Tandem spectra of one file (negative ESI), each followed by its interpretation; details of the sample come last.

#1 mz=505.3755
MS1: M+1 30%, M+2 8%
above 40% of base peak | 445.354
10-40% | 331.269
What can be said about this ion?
Best ion formula, uncertain: C27H53O8-. Estimated probability 0.73. Eluted at 691 s. Energy setting: 30.
Peak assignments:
  m/z 445.354 C25H49O6-

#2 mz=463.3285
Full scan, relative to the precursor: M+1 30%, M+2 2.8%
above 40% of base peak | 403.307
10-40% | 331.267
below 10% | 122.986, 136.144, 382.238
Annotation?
Best ion formula, uncertain: C24H47O8-. Estimated probability 0.78. Eluted at 691 s. Energy setting: 30.
Chance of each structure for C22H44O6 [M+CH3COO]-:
  2-hexadecoxy-6-(hydroxymethyl)oxane-3,4,5-triol, CCCCCCCCCCCCCCCCOC1OC(CO)C(O)C(O)C1O (0.21)
  none of these (0.79)
Peak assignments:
  m/z 403.307 C22H43O6-

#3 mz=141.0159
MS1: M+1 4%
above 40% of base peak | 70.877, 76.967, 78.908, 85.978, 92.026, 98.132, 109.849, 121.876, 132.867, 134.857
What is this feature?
Reads as inorganic or metal-containing ion. Estimated probability 0.65. Eluted at 691 s. Energy setting: 30.

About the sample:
Sample origin: Homo sapiens
Instrument: Thermo Q Exactive HF hybrid Orbitrap
Study design: Human iPSC-derived cardiomyocytes with HADHA mutation or knockout were compared with wild type after fatty acid supplementation. Untargeted lipidomics was used to study fatty acid oxidation defects and cardiolipin remodeling.
Method: reversed phase C18, negative mode
Treatment: fatty acid supplementation
Genotype: wild type
Material: iPSC-derived cardiomyocytes
Time: 12 days
Mass range: lowmz
Dataset: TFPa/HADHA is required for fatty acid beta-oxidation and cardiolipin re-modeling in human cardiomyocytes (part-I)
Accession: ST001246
